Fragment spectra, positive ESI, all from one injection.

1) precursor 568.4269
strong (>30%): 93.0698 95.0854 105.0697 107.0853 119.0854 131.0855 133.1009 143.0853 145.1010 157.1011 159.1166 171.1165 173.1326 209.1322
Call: Low-mass fragments fit 173.1326 C13H17+, 171.1165 C13H15+, 159.1166 C12H15+, 157.1011 C12H13+, 145.1010 C11H13+, 143.0853 C11H11+, 133.1009 C10H13+, 131.0855 C10H11+, 119.0854 C9H11+, 107.0853 C8H11+, 105.0697 C8H9+, 95.0854 C7H11+, 93.0698 C7H9+. Tentative formulas, best first: C36H59NO2P+ (score 0.14, explains 100%). Observed at 358 s.

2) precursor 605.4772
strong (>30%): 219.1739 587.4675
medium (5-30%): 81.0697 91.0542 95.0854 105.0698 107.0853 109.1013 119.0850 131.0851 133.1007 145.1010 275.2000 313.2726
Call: Tentative composition C37H65O6+. Observed at 383 s.
Peak assignments: 587.4675 C37H63O5+ (loss of H2O); 313.2726 C19H37O3+; 275.2000 C18H27O2+; 219.1739 C15H23O+; 145.1010 C11H13+; 133.1007 C10H13+; 131.0851 C10H11+; 119.0850 C9H11+; 109.1013 C8H13+; 107.0853 C8H11+; 105.0698 C8H9+; 95.0854 C7H11+; 91.0542 C7H7+; 81.0697 C6H9+

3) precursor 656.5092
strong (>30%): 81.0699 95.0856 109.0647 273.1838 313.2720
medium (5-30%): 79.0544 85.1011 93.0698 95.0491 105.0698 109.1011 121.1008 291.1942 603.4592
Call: [M+NH4]+ of C37H66O8; a weak lead is CCCCCC(O)C=CC1C(O)CC(O)C1CC=CCC(=O)OCC(O)COC(=O)CCCCCCCCCCCCC(C)C or something close to it. Likely class: Fatty Acyls. Confidence 0.50. Observed at 354 s.
Possible structures for C37H66O8 [M+NH4]+ (probability): 10% CCCCCCCCCCCCCCCC(=O)OCC(O)COC(=O)CC=CCC1C(O)CC(O)C1C=CC(O)CCCCC; 7% CCCCCC(O)C=CC1C(O)CC(O)C1CC=CCC(=O)OCC(O)COC(=O)CCCCCCCCCCCCC(C)C; 5% Bullatalicin, CCCCCCCCCCC(O)C1CCC(C(O)CCC(O)C2CCC(CCCCCCCC(O)CC3=CC(C)OC3=O)O2)O1; 78% not listed
Peak assignments: 603.4592 C37H63O6+ (loss of 2 H2O + NH3); 313.2720 C19H37O3+; 291.1942 C18H27O3+; 273.1838 C18H25O2+; 121.1008 C9H13+; 109.1011 C8H13+; 109.0647 C7H9O+; 105.0698 C8H9+; 95.0856 C7H11+; 95.0491 C6H7O+; 93.0698 C7H9+; 85.1011 C6H13+; 81.0699 C6H9+; 79.0544 C6H7+

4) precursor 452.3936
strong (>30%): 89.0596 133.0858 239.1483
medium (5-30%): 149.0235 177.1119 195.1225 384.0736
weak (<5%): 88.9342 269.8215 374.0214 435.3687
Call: [M+NH4]+ of C24H50O6; probably CCCCCCCCCCCCCCOCCOCCOCCOCCOCCO or a near isomer. Likely class: Organooxygen compounds. Confidence 0.74. Observed at 341 s.
Possible structures for C24H50O6 [M+NH4]+ (probability): 74% CCCCCCCCCCCCCCOCCOCCOCCOCCOCCO; 26% not listed
Peak assignments: 435.3687 C24H51O6+ (loss of NH3); 239.1483 C10H23O6+; 195.1225 C8H19O5+

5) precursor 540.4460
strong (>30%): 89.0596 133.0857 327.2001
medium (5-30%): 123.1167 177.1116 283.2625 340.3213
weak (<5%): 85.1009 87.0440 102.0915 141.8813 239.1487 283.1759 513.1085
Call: [M+NH4]+ of C28H58O8; a weak lead is CCCCCCCCCCCCCCOCCOCCOCCOCCOCCOCCOCCO or something close to it. Likely class: Organooxygen compounds. Confidence 0.59. Observed at 339 s.
Possible structures for C28H58O8 [M+NH4]+ (probability): 59% CCCCCCCCCCCCCCOCCOCCOCCOCCOCCOCCOCCO; 41% not listed
Peak assignments: 327.2001 C14H31O8+; 283.2625 C18H35O2+; 123.1167 C9H15+

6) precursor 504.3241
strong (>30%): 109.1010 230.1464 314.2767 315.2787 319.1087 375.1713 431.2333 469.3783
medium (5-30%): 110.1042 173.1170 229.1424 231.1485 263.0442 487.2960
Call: Tentative composition C29H47NO4P+. This scan alone may not settle the call. Observed at 354 s.

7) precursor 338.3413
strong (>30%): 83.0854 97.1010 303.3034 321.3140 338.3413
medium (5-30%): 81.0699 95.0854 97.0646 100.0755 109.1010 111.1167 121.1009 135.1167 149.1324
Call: Tentatively the lipid FA 22:1 amide (C22H43NO, [M+H]+). Confidence 0.54. Observed at 370 s.
Peak assignments: 338.3413 precursor; 321.3140 C22H41O+ (loss of NH3); 303.3034 C22H39+ (loss of H2O + NH3); 149.1324 C11H17+; 135.1167 C10H15+; 121.1009 C9H13+; 111.1167 C8H15+; 109.1010 C8H13+; 100.0755 C5H10NO+; 97.1010 C7H13+; 97.0646 C6H9O+; 95.0854 C7H11+; 83.0854 C6H11+; 81.0699 C6H9+

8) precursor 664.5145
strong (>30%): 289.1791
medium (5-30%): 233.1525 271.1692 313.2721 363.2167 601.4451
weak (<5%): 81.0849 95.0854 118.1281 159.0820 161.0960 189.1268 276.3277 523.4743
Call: Tentative formulas, best first: C39H70NO7+ (score 0.86, explains 84%). If right, neutral C39H69NO7, [M+H]+. Under C39H70NO7+: fragments: 601.4451 C37H61O6+, 363.2167 C21H31O5+, 313.2721 C19H37O3+, 289.1791 C18H25O3+, 271.1692 C18H23O2+, 233.1525 C15H21O2+, 95.0854 C7H11+. Observed at 361 s.

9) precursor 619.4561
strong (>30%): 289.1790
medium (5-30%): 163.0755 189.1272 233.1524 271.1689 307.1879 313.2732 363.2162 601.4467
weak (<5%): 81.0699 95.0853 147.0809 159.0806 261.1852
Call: Tentative composition C37H63O7+. Observed at 362 s.
Peak assignments: 601.4467 C37H61O6+ (loss of H2O); 363.2162 C21H31O5+; 313.2732 C19H37O3+; 289.1790 C18H25O3+; 271.1689 C18H23O2+; 233.1524 C15H21O2+; 189.1272 C13H17O+; 163.0755 C10H11O2+

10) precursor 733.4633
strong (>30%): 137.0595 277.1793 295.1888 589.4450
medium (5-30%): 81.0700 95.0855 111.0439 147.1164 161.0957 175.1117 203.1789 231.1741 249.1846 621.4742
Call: Low-mass fragments fit 147.1164 C11H15+, 111.0439 C6H7O2+, 95.0855 C7H11+, 81.0700 C6H9+. Tentative formulas, best first: C38H70O11P+ (score 0.21, explains 100%); C45H65O8+ (score 0.13, explains 94%); C40H65N2O10+ (score 0.13, explains 100%). Observed at 353 s.

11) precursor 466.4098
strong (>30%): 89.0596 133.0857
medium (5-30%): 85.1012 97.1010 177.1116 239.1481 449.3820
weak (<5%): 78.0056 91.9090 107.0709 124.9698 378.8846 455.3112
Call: [M+NH4]+ of C25H52O6; a weak lead is CCCCCCCCCCCCCCCOCCOCCOCCOCCOCCO or something close to it. Likely class: Organooxygen compounds. Confidence 0.53. Observed at 348 s.
Possible structures for C25H52O6 [M+NH4]+ (probability): 53% CCCCCCCCCCCCCCCOCCOCCOCCOCCOCCO; 47% not listed
Peak assignments: 449.3820 C25H53O6+ (loss of NH3); 239.1481 C10H23O6+; 97.1010 C7H13+; 85.1012 C6H13+

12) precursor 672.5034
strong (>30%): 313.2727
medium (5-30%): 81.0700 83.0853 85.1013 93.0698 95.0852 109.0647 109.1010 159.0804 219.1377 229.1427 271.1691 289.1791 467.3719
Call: Likely formula C37H66O9 ([M+NH4]+, ion C37H70NO9+). Confidence 0.74. Observed at 345 s.
Peak assignments: 467.3719 C28H51O5+; 313.2727 C19H37O3+; 289.1791 C18H25O3+; 271.1691 C18H23O2+; 229.1427 C12H21O4+; 219.1377 C14H19O2+; 159.0804 C11H11O+; 109.1010 C8H13+; 109.0647 C7H9O+; 95.0852 C7H11+; 93.0698 C7H9+; 85.1013 C6H13+; 83.0853 C6H11+; 81.0700 C6H9+

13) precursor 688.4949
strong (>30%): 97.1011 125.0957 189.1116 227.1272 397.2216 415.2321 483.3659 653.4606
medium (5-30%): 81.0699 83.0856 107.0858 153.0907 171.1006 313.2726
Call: Tentative composition C37H70NO10+. Observed at 352 s.
Peak assignments: 653.4606 C37H65O9+ (loss of H2O + NH3); 483.3659 C28H51O6+; 415.2321 C21H35O8+; 313.2726 C19H37O3+; 227.1272 C12H19O4+; 189.1116 C9H17O4+; 171.1006 C9H15O3+; 153.0907 C9H13O2+; 125.0957 C8H13O+; 107.0858 C8H11+; 97.1011 C7H13+; 83.0856 C6H11+; 81.0699 C6H9+

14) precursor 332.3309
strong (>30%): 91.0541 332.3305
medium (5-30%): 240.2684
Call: Benzyl-dimethyl-tetradecylammonium, CCCCCCCCCCCCCC[N+](C)(C)Cc1ccccc1 or a close isomer (C23H42N, [M]+). Likely class: Benzene and substituted derivatives. Confidence 0.97. Observed at 371 s.
Possible structures for C23H42N [M]+ (probability): 97% Benzyl-dimethyl-tetradecylammonium, CCCCCCCCCCCCCC[N+](C)(C)Cc1ccccc1; 3% not listed
Peak assignments: 332.3305 precursor; 240.2684 C16H34N+ (loss of C7H8); 91.0541 C7H7+

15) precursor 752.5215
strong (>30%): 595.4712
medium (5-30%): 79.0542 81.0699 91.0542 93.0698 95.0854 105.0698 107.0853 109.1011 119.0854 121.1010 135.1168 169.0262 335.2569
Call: [M+NH4]+ of C42H71O8P; a weak lead is CCC=CCC=CCC=CCC=CCCCCC(=O)OC(COC(=O)CCCCCCCC=CCC=CCCCCCC)COP(=O)(O)OCC or something close to it. Confidence 0.52. Observed at 380 s.
Peak assignments: 335.2569 C21H35O3+; 169.0262 C4H10O5P+; 135.1168 C10H15+; 121.1010 C9H13+; 119.0854 C9H11+; 109.1011 C8H13+; 107.0853 C8H11+; 105.0698 C8H9+; 95.0854 C7H11+; 93.0698 C7H9+; 91.0542 C7H7+; 81.0699 C6H9+; 79.0542 C6H7+

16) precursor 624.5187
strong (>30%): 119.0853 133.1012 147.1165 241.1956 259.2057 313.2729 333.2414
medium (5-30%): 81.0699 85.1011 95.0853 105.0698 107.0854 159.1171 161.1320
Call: Tentative composition C37H70NO6+. Observed at 383 s.
Peak assignments: 333.2414 C21H33O3+; 313.2729 C19H37O3+; 259.2057 C18H27O+; 241.1956 C18H25+; 161.1320 C12H17+; 159.1171 C12H15+; 147.1165 C11H15+; 133.1012 C10H13+; 119.0853 C9H11+; 107.0854 C8H11+; 105.0698 C8H9+; 95.0853 C7H11+; 85.1011 C6H13+; 81.0699 C6H9+

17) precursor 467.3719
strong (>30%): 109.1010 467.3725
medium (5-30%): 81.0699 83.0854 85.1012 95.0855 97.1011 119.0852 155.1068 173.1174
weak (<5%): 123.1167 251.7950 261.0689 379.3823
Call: Tentative composition C28H51O5+. May be an in-source fragment. Confidence 0.73. Observed at 353 s.
Peak assignments: 467.3725 precursor; 173.1174 C9H17O3+; 155.1068 C9H15O2+; 119.0852 C9H11+; 109.1010 C8H13+; 97.1011 C7H13+; 95.0855 C7H11+; 85.1012 C6H13+; 83.0854 C6H11+; 81.0699 C6H9+

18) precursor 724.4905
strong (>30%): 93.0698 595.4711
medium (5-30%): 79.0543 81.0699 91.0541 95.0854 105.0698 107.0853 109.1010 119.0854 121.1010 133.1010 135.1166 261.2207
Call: Tentative composition C40H71NO8P+. Confidence 0.86. Observed at 381 s.
Peak assignments: 261.2207 C18H29O+; 135.1166 C10H15+; 133.1010 C10H13+; 121.1010 C9H13+; 119.0854 C9H11+; 109.1010 C8H13+; 107.0853 C8H11+; 105.0698 C8H9+; 95.0854 C7H11+; 93.0698 C7H9+; 91.0541 C7H7+; 81.0699 C6H9+; 79.0543 C6H7+

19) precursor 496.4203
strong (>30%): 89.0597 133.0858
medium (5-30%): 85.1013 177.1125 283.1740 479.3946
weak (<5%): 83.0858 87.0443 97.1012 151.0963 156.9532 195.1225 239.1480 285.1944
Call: Likely formula C26H54O7 ([M+NH4]+, ion C26H58NO7+). Likely class: Organooxygen compounds. Confidence 0.90. Observed at 341 s.
Possible structures for C26H54O7 [M+NH4]+ (probability): 30% 3,6,9,12,15,18-Hexaoxadotriacontan-1-ol, CCCCCCCCCCCCCCOCCOCCOCCOCCOCCOCCO; 7% CCCCCCCCCCCCC(C)OCCOCCOCCOCCOCCOCCO (in silico); 63% not listed
Peak assignments: 479.3946 C26H55O7+ (loss of NH3); 283.1740 C12H27O7+; 85.1013 C6H13+

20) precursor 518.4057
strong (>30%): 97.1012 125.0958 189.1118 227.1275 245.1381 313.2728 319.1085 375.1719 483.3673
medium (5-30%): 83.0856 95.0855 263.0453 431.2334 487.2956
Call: Tentative composition C28H56NO7+. Observed at 346 s.
Peak assignments: 483.3673 C28H51O6+ (loss of H2O + NH3); 313.2728 C19H37O3+; 245.1381 C12H21O5+; 227.1275 C12H19O4+; 189.1118 C9H17O4+; 125.0958 C8H13O+; 97.1012 C7H13+; 95.0855 C7H11+; 83.0856 C6H11+

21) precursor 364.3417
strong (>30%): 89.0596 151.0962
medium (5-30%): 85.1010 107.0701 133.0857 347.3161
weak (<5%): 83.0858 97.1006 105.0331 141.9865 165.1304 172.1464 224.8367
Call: [M+NH4]+ of C20H42O4; a weak lead is 2-[2-(2-tetradecoxyethoxy)ethoxy]ethanol, CCCCCCCCCCCCCCOCCOCCOCCO or something close to it. Likely class: Organooxygen compounds. Confidence 0.61. Observed at 343 s.
Possible structures for C20H42O4 [M+NH4]+ (probability): 61% 2-[2-(2-tetradecoxyethoxy)ethoxy]ethanol, CCCCCCCCCCCCCCOCCOCCOCCO; 39% not listed
Peak assignments: 347.3161 C20H43O4+ (loss of NH3); 151.0962 C6H15O4+; 107.0701 C4H11O3+; 85.1010 C6H13+

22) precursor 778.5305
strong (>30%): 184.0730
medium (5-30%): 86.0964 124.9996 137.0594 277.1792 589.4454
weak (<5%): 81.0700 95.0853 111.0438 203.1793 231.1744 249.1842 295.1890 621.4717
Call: Tentative composition C42H78NNaO8P+. This ion alone may not settle the call. Confidence 0.67. Observed at 350 s.
Peak assignments: 277.1792 C17H25O3+; 137.0594 C8H9O2+; 86.0964 C5H12N+

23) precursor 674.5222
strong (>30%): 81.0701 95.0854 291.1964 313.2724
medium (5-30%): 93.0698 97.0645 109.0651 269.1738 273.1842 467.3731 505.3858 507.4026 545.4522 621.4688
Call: Tentative composition C37H72NO9+. Confidence 0.50. Observed at 343 s.
Peak assignments: 621.4688 C37H65O7+ (loss of 2 H2O + NH3); 467.3731 C28H51O5+; 313.2724 C19H37O3+; 291.1964 C18H27O3+; 273.1842 C18H25O2+; 269.1738 C15H25O4+; 109.0651 C7H9O+; 97.0645 C6H9O+; 95.0854 C7H11+; 93.0698 C7H9+; 81.0701 C6H9+

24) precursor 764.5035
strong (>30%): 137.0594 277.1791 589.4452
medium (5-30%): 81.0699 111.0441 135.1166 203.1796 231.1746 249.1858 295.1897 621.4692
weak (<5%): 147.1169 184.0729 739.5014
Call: Low-mass fragments fit 135.1166 C10H15+, 111.0441 C6H7O2+, 81.0699 C6H9+. Observed at 353 s.

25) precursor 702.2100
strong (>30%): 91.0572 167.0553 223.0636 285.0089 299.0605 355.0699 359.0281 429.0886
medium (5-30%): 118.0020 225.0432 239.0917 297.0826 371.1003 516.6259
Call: Reads as siloxane background ion. Confidence 0.95. Observed at 360 s.

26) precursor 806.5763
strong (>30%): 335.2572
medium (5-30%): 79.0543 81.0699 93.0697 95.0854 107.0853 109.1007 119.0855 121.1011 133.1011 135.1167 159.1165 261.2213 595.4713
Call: Low-mass fragments fit 159.1165 C12H15+, 135.1167 C10H15+, 133.1011 C10H13+, 121.1011 C9H13+, 119.0855 C9H11+, 109.1007 C8H13+, 107.0853 C8H11+, 95.0854 C7H11+, 93.0697 C7H9+, 81.0699 C6H9+, 79.0543 C6H7+. Observed at 367 s.

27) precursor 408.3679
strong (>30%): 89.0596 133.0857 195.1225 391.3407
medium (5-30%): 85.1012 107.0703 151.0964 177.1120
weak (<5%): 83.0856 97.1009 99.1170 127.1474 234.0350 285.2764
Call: [M+NH4]+ of C22H46O5; a weak lead is 2-[2-[2-(2-tetradecoxyethoxy)ethoxy]ethoxy]ethanol, CCCCCCCCCCCCCCOCCOCCOCCOCCO or something close to it. Likely class: Organooxygen compounds. Confidence 0.69. Observed at 342 s.
Possible structures for C22H46O5 [M+NH4]+ (probability): 69% 2-[2-[2-(2-tetradecoxyethoxy)ethoxy]ethoxy]ethanol, CCCCCCCCCCCCCCOCCOCCOCCOCCO; 31% not listed
Peak assignments: 391.3407 C22H47O5+ (loss of NH3); 195.1225 C8H19O5+; 151.0964 C6H15O4+; 107.0703 C4H11O3+; 85.1012 C6H13+

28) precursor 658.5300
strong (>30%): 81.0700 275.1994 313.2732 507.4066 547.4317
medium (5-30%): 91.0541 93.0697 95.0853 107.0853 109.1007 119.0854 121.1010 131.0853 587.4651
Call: Low-mass fragments fit 131.0853 C10H11+, 121.1010 C9H13+, 119.0854 C9H11+, 109.1007 C8H13+, 107.0853 C8H11+, 95.0853 C7H11+, 93.0697 C7H9+, 91.0541 C7H7+, 81.0700 C6H9+. Observed at 351 s.

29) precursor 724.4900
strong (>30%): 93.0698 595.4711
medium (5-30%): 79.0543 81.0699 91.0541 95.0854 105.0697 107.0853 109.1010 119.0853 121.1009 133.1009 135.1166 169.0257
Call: [M+NH4]+ of C40H67O8P; probably CCC=CCC=CCC=CCCCCCCCC(=O)OCC(COP(=O)(O)OC)OC(=O)CCCCCCCC=CCC=CCC=CCC or a near isomer. Confidence 0.81. Observed at 355 s.
Possible structures for C40H67O8P [M+NH4]+ (probability): 81% CCC=CCC=CCC=CCCCCCCCC(=O)OCC(COP(=O)(O)OC)OC(=O)CCCCCCCC=CCC=CCC=CCC; 19% not listed
Peak assignments: 169.0257 C4H10O5P+; 135.1166 C10H15+; 133.1009 C10H13+; 121.1009 C9H13+; 119.0853 C9H11+; 109.1010 C8H13+; 107.0853 C8H11+; 105.0697 C8H9+; 95.0854 C7H11+; 93.0698 C7H9+; 91.0541 C7H7+; 81.0699 C6H9+; 79.0543 C6H7+

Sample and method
Sample origin: Cucumis melo
Instrument: Q Exactive
Preparation in this study: Radicles cut in three sections, extracted with 1 ml methanol, 2 h incubation, centrifuged. Q Exactive with Vanquish UHPLC, C18 Kinetex column, water/acetonitrile with 0.1% formic acid, positive mode data-dependent MS/MS.
This injection: treatment: Bacillus subtilis eps mutant; extract: methanol; root section: extremo; time: 5 days after seed treatment; material: radicle section (root)
Project: Roots metabolome analysis bacteria
Keywords: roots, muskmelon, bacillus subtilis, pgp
